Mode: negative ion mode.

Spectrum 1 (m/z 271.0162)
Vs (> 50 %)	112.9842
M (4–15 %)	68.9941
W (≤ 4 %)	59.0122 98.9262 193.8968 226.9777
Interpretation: Reads as inorganic or metal-containing ion. This scan alone may not settle the call. tR 30.3 min. CE 21.5.

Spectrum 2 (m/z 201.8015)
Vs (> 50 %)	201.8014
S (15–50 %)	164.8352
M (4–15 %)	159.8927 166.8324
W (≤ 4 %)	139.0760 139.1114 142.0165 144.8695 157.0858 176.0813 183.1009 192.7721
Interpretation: Reads as inorganic or metal-containing ion. tR 30.3 min. CE 21.5.

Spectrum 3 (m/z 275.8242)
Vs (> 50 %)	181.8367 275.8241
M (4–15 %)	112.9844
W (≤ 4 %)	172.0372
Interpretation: Reads as inorganic or metal-containing ion. tR 30.3 min. CE 21.5.

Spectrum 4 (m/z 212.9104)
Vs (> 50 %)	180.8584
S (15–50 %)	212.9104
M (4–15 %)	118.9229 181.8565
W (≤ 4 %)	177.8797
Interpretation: Reads as inorganic or metal-containing ion. The spectrum may be mixed. tR 30.3 min. CE 21.5.

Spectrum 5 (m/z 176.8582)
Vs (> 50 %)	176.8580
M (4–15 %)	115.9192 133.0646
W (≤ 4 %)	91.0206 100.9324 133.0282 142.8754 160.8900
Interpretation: Reads as inorganic or metal-containing ion. This scan alone may not settle the call. tR 30.3 min. CE 21.5.

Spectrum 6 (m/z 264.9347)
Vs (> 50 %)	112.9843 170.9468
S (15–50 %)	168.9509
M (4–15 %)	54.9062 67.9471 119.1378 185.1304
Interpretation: Reads as inorganic or metal-containing ion. tR 30.3 min. CE 21.5.

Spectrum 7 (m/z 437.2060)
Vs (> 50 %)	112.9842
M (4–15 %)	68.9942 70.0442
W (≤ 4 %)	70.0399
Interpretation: Ion formula probably C23H30N2NaO5-. Another ion of the same compound would help confirm this. tR 30.3 min. CE 21.5.

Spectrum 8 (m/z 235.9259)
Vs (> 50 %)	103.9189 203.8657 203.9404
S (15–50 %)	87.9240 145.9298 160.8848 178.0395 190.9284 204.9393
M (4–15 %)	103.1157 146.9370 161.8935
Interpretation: Reads as inorganic or metal-containing ion. tR 30.3 min. CE 21.5.

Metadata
Species: Solanum lycopersicum
MS platform: Thermo Q Exactive Plus Orbitrap
Preparation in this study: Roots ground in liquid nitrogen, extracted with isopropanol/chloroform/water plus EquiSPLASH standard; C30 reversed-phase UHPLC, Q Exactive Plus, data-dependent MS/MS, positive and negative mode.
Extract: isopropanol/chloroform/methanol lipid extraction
Treatment: control (no waterlogging)
Material: roots
Method: C30 reversed phase, negative mode
Strain: Moneymaker
Title: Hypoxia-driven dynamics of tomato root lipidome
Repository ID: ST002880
